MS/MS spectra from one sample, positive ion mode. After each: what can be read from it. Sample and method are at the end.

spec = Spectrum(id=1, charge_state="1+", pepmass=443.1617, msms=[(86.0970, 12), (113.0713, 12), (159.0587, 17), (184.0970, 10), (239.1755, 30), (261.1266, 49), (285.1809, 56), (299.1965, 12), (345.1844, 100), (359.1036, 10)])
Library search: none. No confident formula. Precursor loses H3PO4 to 345.1844. Fragments with one fitting formula: 113.0713 C5H9N2O+, 86.0970 C5H12N+. Retention 4.8 min.

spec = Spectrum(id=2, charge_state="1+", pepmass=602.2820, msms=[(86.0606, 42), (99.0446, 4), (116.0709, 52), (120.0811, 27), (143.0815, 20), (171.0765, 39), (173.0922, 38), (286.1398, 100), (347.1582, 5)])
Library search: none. Tentative formulas, best first: C29H40N5O9+, score 0.13. Fragments with one fitting formula: 173.0922 C7H13N2O3+, 171.0765 C7H11N2O3+, 143.0815 C6H11N2O2+, 120.0811 C8H10N+, 116.0709 C5H10NO2+, 86.0606 C4H8NO+. Retention 4.8 min.

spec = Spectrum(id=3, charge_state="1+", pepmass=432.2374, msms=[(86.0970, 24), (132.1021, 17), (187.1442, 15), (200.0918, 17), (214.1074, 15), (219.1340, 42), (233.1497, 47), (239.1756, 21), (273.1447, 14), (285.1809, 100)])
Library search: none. No confident formula. Fragments with one fitting formula: 132.1021 C6H14NO2+, 86.0970 C5H12N+. Retention 4.8 min.

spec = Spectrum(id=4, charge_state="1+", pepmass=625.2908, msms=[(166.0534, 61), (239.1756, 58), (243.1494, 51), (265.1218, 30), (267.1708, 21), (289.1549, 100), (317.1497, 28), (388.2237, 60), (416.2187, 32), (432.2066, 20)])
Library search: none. No confident formula. Retention 4.8 min.

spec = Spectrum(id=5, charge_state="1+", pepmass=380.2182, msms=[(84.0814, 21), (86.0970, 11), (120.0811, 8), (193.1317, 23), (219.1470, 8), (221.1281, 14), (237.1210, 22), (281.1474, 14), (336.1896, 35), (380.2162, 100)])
Tentative composition C19H30N3O5+. Retention 4.8 min.
Peak assignments: 380.2162 C19H30N3O5+ precursor; 221.1281 C12H17N2O2+ (C7H13NO3 lost); 120.0811 C8H10N+; 86.0970 C5H12N+; 84.0814 C5H10N+
Chance of each structure for C19H29N3O5 [M+H]+: 10% Leu-Phe-Thr, CC(C)CC(N)C(=O)NC(Cc1ccccc1)C(=O)NC(C(=O)O)C(C)O; 10% Thr-Phe-Ile, CCC(C)C(NC(=O)C(Cc1ccccc1)NC(=O)C(N)C(C)O)C(=O)O; 7% Leu-Thr-Phe, CC(C)CC(N)C(=O)NC(C(=O)NC(Cc1ccccc1)C(=O)O)C(C)O; 6% Thr-Phe-Leu, CC(C)CC(NC(=O)C(Cc1ccccc1)NC(=O)C(N)C(C)O)C(=O)O; 6% CCC(C)C(NC(=O)C(O)CCN)C(=O)NC(Cc1ccccc1)C(=O)O; 61% something else

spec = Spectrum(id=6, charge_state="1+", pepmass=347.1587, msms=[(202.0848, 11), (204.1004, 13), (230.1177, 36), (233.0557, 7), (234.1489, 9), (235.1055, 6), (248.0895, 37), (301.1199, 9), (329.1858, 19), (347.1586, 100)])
Tentative composition C18H23N2O5+. A better scan would help confirm this. Retention 4.8 min.
Peak assignments: 347.1586 C18H23N2O5+ precursor; 301.1199 C16H17N2O4+ (C2H6O lost); 234.1489 C14H20NO2+ (C4H3NO3 lost); 233.0557 C11H9N2O4+ (C7H14O lost); 230.1177 C14H16NO2+ (C4H7NO3 lost)

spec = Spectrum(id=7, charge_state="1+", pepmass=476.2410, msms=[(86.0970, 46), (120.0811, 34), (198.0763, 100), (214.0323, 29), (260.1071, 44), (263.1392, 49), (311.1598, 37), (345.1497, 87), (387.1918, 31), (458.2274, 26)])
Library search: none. Tentative formulas, best first: C24H34N3O7+, score 0.32. Fragments with one fitting formula: 120.0811 C8H10N+, 86.0970 C5H12N+. Retention 4.8 min.

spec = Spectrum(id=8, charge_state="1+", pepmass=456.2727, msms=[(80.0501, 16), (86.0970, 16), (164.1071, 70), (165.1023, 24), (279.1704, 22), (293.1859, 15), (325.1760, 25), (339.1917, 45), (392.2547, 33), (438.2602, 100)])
Tentative composition C22H38N3O7+. A better scan would help confirm this. Retention 4.8 min.
Peak assignments: 438.2602 C22H36N3O6+ (H2O lost); 392.2547 C21H34N3O4+ (CH2O2 + H2O lost); 339.1917 C17H27N2O5+ (C5H11NO2 lost); 325.1760 C16H25N2O5+ (C6H13NO2 lost); 293.1859 C16H25N2O3+ (C6H13NO4 lost); 279.1704 C15H23N2O3+ (C7H15NO4 lost); 165.1023 C9H13N2O+; 164.1071 C10H14NO+; 86.0970 C5H12N+; 80.0501 C5H6N+

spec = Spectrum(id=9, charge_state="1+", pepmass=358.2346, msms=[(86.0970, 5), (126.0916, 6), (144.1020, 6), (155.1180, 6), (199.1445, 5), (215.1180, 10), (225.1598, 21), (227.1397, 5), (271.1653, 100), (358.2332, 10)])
Tentative composition C17H32N3O5+. Retention 4.8 min.
Peak assignments: 358.2332 C17H32N3O5+ precursor; 271.1653 C13H23N2O4+ (C4H9NO lost); 227.1397 C11H19N2O3+ (C6H13NO2 lost); 225.1598 C12H21N2O2+ (C5H11NO3 lost); 199.1445 C10H19N2O2+ (C7H13NO3 lost); 155.1180 C8H15N2O+; 144.1020 C7H14NO2+; 126.0916 C7H12NO+; 86.0970 C5H12N+

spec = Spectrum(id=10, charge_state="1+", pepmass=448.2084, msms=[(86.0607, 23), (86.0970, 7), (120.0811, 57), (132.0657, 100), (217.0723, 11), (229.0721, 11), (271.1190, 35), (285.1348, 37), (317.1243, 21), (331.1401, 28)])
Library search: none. Tentative formulas, best first: C22H30N3O7+, score 0.75. If right, neutral C22H29N3O7, [M+H]+. If C22H30N3O7+: main product ions: 285.1348 C14H21O6+, 271.1190 C13H19O6+, 229.0721 C10H13O6+, 132.0657 C5H10NO3+, 120.0811 C8H10N+, 86.0970 C5H12N+, 86.0607 C4H8NO+. Retention 4.8 min.

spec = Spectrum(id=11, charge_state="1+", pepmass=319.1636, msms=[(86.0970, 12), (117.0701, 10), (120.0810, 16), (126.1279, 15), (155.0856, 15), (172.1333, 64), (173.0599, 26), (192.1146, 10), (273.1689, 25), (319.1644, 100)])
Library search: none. No confident formula. Fragments with one fitting formula: 155.0856 C12H11+, 126.1279 C8H16N+, 120.0810 C8H10N+, 117.0701 C9H9+, 86.0970 C5H12N+. Retention 4.9 min.

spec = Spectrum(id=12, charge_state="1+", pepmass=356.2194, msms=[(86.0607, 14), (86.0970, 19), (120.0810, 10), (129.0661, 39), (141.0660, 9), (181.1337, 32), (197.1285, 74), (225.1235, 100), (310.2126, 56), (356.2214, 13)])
Ion C17H30N3O5+, likely [M+H]+ of C17H29N3O5; structure open. Retention 4.9 min.
Peak assignments: 356.2214 C17H30N3O5+ precursor; 310.2126 C16H28N3O3+ (CH2O2 lost); 225.1235 C11H17N2O3+ (C6H13NO2 lost); 197.1285 C10H17N2O2+ (C7H13NO3 lost); 181.1337 C10H17N2O+ (C7H13NO4 lost); 141.0660 C6H9N2O2+; 129.0661 C5H9N2O2+; 120.0810 C8H10N+; 86.0970 C5H12N+; 86.0607 C4H8NO+

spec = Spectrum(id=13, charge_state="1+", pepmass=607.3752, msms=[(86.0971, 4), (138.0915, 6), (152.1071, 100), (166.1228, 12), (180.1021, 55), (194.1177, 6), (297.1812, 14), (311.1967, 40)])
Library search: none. Tentative formulas, best first: C36H51N2O6+, score 0.22. Fragments with one fitting formula: 138.0915 C8H12NO+. Retention 4.9 min.

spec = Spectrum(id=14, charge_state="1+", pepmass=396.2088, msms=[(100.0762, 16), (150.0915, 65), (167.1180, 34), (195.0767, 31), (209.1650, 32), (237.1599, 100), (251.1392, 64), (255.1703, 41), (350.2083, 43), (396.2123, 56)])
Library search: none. No confident formula. Fragments with one fitting formula: 100.0762 C5H10NO+. Retention 4.9 min.

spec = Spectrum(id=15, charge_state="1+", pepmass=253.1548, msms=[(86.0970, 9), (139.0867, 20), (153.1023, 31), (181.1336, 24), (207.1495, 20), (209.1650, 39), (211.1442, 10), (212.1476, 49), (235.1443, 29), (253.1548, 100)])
Tentative composition C13H21N2O3+. Another ion of the same compound would help confirm this. Retention 4.9 min.
Peak assignments: 253.1548 C13H21N2O3+ precursor; 235.1443 C13H19N2O2+ (H2O lost); 211.1442 C11H19N2O2+ (C2H2O lost); 209.1650 C12H21N2O+ (CO2 lost); 207.1495 C12H19N2O+ (CH2O2 lost); 181.1336 C10H17N2O+ (C3H4O2 lost); 153.1023 C8H13N2O+ (C5H8O2 lost); 139.0867 C7H11N2O+ (C6H10O2 lost); 86.0970 C5H12N+ (C8H9NO3 lost)

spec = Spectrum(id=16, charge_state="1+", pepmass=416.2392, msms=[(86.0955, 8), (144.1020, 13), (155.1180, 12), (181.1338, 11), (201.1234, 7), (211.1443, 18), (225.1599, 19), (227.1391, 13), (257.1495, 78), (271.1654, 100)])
Ion C19H34N3O7+, likely [M+H]+ of C19H33N3O7; structure open. Retention 4.9 min.
Peak assignments: 271.1654 C13H23N2O4+ (C6H11NO3 lost); 257.1495 C12H21N2O4+ (C7H13NO3 lost); 227.1391 C11H19N2O3+ (C8H15NO4 lost); 225.1599 C12H21N2O2+ (C7H13NO5 lost); 211.1443 C11H19N2O2+; 201.1234 C9H17N2O3+; 181.1338 C10H17N2O+; 155.1180 C8H15N2O+; 144.1020 C7H14NO2+

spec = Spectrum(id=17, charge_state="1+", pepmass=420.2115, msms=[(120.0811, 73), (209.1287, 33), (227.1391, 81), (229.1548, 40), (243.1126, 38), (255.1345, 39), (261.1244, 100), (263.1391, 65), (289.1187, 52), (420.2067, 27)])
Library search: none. Tentative formulas, best first: C21H30N3O6+, score 0.26. Fragments with one fitting formula: 120.0811 C8H10N+. Retention 4.9 min.

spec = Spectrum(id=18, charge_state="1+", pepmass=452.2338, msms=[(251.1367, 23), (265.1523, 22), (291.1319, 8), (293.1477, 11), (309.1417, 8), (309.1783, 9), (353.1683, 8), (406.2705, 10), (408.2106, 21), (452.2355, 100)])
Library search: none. No confident formula. Retention 4.9 min.

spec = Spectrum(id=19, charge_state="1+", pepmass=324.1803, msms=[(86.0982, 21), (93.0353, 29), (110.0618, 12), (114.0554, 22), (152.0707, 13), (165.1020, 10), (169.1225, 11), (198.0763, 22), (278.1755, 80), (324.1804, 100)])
Tentative composition C17H26NO5+. Retention 4.9 min.
Peak assignments: 324.1804 C17H26NO5+ precursor; 278.1755 C16H24NO3+ (CH2O2 lost); 198.0763 C9H12NO4+ (C8H14O lost); 169.1225 C10H17O2+ (C7H9NO3 lost); 152.0707 C8H10NO2+ (C9H16O3 lost); 114.0554 C5H8NO2+

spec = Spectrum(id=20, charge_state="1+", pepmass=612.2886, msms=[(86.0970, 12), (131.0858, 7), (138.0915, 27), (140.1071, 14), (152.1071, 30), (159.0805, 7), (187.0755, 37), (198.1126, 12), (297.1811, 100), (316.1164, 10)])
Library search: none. No confident formula. Fragments with one fitting formula: 131.0858 C10H11+, 86.0970 C5H12N+. Retention 4.9 min.

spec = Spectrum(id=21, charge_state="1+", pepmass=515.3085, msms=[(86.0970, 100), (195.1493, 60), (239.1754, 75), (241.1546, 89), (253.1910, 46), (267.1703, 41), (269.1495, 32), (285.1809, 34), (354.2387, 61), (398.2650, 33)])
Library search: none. Tentative formulas, best first: C24H43N4O8+, score 0.08. Fragments with one fitting formula: 86.0970 C5H12N+. Retention 5.0 min.

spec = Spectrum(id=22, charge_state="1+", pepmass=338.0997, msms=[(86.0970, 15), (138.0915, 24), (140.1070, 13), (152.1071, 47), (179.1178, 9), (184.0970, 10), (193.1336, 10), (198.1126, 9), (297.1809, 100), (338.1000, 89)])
Composition C17H17NNaO5+; not identified further. Another ion of the same compound would help confirm this. Retention 5.0 min.

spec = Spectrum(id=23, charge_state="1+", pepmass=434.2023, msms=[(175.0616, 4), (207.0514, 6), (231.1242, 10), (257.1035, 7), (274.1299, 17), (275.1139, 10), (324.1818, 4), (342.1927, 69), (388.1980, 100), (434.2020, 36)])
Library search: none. No confident formula. Precursor loses CH2O2 to 388.1980, C8H13NO5 to 231.1242. Retention 5.0 min.

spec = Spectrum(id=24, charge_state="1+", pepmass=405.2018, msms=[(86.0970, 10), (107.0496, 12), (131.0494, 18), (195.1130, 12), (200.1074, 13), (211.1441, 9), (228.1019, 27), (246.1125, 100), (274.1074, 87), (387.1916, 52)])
Tentative composition C21H29N2O6+. Retention 5.0 min.
Peak assignments: 387.1916 C21H27N2O5+ (H2O lost); 274.1074 C15H16NO4+ (C6H13NO2 lost); 246.1125 C14H16NO3+ (C7H13NO3 lost); 228.1019 C14H14NO2+ (C7H15NO4 lost); 211.1441 C11H19N2O2+ (C10H10O4 lost); 200.1074 C13H14NO+; 195.1130 C10H15N2O2+; 131.0494 C9H7O+; 107.0496 C7H7O+; 86.0970 C5H12N+

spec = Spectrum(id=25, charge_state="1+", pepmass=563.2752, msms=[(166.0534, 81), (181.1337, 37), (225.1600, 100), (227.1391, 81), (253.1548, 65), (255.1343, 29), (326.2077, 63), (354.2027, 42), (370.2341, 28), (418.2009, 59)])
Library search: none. Tentative formulas, best first: C32H39N2O7+, score 0.09. Retention 5.0 min.

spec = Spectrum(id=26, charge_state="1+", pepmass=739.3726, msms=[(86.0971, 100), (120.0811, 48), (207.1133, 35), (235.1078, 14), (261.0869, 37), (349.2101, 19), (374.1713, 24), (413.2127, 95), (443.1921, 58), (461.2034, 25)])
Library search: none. No confident formula. Fragments with one fitting formula: 120.0811 C8H10N+, 86.0971 C5H12N+. Retention 5.0 min.

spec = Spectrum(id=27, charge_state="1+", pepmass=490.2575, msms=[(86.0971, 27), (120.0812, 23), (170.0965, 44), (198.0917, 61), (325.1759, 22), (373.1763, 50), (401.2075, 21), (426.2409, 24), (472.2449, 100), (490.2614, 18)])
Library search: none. Tentative formulas, best first: C25H36N3O7+, score 0.11. Precursor loses H2O to 472.2449, CH2O2 + H2O to 426.2409. Fragments with one fitting formula: 170.0965 C12H12N+, 120.0812 C8H10N+, 86.0971 C5H12N+. Retention 5.0 min.

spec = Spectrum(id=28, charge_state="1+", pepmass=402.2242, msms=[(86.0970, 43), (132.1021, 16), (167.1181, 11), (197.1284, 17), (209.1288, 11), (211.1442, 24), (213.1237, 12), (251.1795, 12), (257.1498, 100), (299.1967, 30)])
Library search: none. Tentative formulas, best first: C18H32N3O7+, score 0.30. Fragments with one fitting formula: 86.0970 C5H12N+. Retention 5.0 min.

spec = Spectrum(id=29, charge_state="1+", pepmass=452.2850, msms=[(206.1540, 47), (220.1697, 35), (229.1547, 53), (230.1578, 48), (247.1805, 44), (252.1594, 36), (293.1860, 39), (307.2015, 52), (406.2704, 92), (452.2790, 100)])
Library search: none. No confident formula. Retention 5.0 min.

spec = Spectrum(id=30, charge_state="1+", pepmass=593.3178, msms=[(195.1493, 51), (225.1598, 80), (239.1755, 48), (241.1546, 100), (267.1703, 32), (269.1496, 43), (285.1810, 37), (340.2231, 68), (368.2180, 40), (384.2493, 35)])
Tentative composition C29H45N4O9+. A better scan would help confirm this. Retention 5.0 min.
Peak assignments: 384.2493 C19H34N3O5+; 368.2180 C18H30N3O5+; 340.2231 C17H30N3O4+; 285.1810 C14H25N2O4+; 269.1496 C13H21N2O4+; 267.1703 C14H23N2O3+; 241.1546 C12H21N2O3+; 239.1755 C13H23N2O2+; 225.1598 C12H21N2O2+; 195.1493 C11H19N2O+

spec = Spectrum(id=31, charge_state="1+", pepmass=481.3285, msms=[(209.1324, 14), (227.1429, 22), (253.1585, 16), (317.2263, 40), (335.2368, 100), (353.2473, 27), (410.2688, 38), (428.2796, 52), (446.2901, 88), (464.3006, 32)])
[M+NH4]+ of C26H41NO6; best candidate, uncertain: 7-oxo-glycodeoxycholate, CC(CCC(=O)NCC(=O)O)C1CCC2C3C(=O)CC4CC(O)CCC4(C)C3CC(O)C12C. Class: Steroids and steroid derivatives. Retention 5.0 min.
Peak assignments: 464.3006 C26H42NO6+ (NH3 lost); 446.2901 C26H40NO5+ (H2O + NH3 lost); 428.2796 C26H38NO4+ (2 H2O + NH3 lost); 410.2688 C26H36NO3+ (H9NO3 lost); 353.2473 C24H33O2+ (C2H12N2O4 lost); 335.2368 C24H31O+ (C2H14N2O5 lost); 317.2263 C24H29+ (C2H16N2O6 lost); 253.1585 C18H21O+; 227.1429 C16H19O+; 209.1324 C16H17+
Chance of each structure for C26H41NO6 [M+NH4]+: 61% 7-oxo-glycodeoxycholate, CC(CCC(=O)NCC(=O)O)C1CCC2C3C(=O)CC4CC(O)CCC4(C)C3CC(O)C12C; 39% something else

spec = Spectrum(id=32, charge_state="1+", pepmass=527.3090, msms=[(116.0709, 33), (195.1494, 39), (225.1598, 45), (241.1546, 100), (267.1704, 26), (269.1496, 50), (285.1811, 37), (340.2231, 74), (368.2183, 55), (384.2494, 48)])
Tentative composition C25H43N4O8+. Retention 5.1 min.
Peak assignments: 384.2494 C19H34N3O5+ (C6H9NO3 lost); 368.2183 C18H30N3O5+ (C7H13NO3 lost); 340.2231 C17H30N3O4+ (C8H13NO4 lost); 285.1811 C14H25N2O4+; 269.1496 C13H21N2O4+; 267.1704 C14H23N2O3+; 241.1546 C12H21N2O3+; 225.1598 C12H21N2O2+; 195.1494 C11H19N2O+; 116.0709 C5H10NO2+

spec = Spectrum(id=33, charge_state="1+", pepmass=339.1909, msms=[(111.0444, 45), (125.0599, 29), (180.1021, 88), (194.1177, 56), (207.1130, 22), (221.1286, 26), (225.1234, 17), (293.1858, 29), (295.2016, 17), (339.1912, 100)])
Ion C17H27N2O5+, likely [M+H]+ of C17H26N2O5; structure open. Class: Carboxylic acids and derivatives. Retention 5.1 min.
Peak assignments: 339.1912 C17H27N2O5+ precursor; 295.2016 C16H27N2O3+ (CO2 lost); 293.1858 C16H25N2O3+ (CH2O2 lost); 225.1234 C11H17N2O3+ (C6H10O2 lost); 221.1286 C12H17N2O2+ (C5H10O3 lost); 207.1130 C11H15N2O2+ (C6H12O3 lost); 194.1177 C11H16NO2+ (C6H11NO3 lost); 180.1021 C10H14NO2+ (C7H13NO3 lost); 125.0599 C7H9O2+; 111.0444 C6H7O2+

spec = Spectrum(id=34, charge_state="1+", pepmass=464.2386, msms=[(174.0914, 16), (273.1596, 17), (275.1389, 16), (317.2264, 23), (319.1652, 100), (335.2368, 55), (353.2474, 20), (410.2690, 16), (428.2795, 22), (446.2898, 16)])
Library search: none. No confident formula. Retention 5.1 min.

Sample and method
Source: Alteromonas
Mass spectrometer: Q Exactive
Genotype: wild type
Extract: PPL SPE, not acidified
Medium: iron-supplemented medium
Dataset: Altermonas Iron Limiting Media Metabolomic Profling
